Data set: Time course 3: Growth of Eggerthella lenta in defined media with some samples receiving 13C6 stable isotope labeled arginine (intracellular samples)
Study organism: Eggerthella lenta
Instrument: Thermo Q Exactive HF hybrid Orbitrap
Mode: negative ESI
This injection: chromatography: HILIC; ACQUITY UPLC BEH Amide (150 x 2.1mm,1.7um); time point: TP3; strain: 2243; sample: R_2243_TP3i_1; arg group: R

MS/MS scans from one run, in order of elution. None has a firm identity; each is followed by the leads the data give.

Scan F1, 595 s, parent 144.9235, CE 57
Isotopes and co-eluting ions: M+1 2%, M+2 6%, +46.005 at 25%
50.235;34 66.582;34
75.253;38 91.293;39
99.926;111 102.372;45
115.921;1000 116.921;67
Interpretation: Likely inorganic or metal-containing ion.

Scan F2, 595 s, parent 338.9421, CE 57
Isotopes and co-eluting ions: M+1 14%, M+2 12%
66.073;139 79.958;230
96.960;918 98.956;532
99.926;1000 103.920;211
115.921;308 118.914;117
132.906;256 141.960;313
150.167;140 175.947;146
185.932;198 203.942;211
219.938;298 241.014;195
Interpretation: Likely inorganic or metal-containing ion.

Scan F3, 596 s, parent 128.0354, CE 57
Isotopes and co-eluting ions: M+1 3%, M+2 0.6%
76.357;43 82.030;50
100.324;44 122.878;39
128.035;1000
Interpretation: Ion formula C5H6NO3-; adduct and structure open. A better scan would help confirm this.

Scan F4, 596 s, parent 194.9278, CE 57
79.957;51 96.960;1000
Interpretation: Likely inorganic or metal-containing ion. A better scan would help confirm this. The spectrum may be mixed.

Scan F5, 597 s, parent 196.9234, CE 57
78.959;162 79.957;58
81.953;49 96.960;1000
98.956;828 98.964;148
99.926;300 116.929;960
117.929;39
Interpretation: Likely inorganic or metal-containing ion.

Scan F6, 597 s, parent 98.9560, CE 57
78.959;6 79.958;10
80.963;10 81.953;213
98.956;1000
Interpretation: Likely inorganic or metal-containing ion.

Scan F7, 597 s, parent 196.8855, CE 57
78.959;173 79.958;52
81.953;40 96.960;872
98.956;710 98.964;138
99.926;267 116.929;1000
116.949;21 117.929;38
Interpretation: Likely inorganic or metal-containing ion. The spectrum may be mixed.

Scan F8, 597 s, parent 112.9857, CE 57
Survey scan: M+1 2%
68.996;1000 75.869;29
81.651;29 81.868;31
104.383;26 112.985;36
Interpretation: Likely Trifluoroacetic acid, O=C(O)C(F)(F)F (C2HF3O2, [M-H]-). Class: Carboxylic acids and derivatives. A better scan would help confirm this.
Chance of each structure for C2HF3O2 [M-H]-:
- Trifluoroacetic acid, O=C(O)C(F)(F)F: 0.77
- none of these: 0.23
Peaks:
- 68.996 CF3- (loss of CO2)
- 112.985 C2F3O2- precursor

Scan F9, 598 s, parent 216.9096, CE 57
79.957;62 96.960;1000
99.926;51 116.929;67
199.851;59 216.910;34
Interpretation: Likely inorganic or metal-containing ion.

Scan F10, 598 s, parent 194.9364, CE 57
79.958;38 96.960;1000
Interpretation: Likely inorganic or metal-containing ion. A better scan would help confirm this. The spectrum may be mixed.

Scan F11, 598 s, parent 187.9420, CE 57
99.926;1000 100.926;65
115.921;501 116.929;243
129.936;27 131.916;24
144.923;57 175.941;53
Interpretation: Likely inorganic or metal-containing ion.

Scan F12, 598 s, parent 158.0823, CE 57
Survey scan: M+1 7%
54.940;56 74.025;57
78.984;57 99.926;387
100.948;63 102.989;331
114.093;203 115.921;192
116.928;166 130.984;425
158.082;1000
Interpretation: Likely formula C7H13NO3 ([M-H]-, ion C7H12NO3-). Some main peaks are unassigned, so the spectrum may be mixed.

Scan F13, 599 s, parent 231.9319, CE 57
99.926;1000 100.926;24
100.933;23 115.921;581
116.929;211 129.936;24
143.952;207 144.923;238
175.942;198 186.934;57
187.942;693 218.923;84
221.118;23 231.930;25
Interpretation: Likely inorganic or metal-containing ion.

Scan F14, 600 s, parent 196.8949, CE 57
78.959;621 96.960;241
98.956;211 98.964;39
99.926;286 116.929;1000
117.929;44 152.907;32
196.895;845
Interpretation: Likely inorganic or metal-containing ion. The spectrum may be mixed.

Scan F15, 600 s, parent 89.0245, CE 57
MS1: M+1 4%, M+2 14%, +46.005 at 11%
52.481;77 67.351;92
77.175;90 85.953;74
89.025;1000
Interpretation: Ion formula C3H5O3-; adduct and structure open. A better scan would help confirm this.

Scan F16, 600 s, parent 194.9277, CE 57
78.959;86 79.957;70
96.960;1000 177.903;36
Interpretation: Likely inorganic or metal-containing ion.
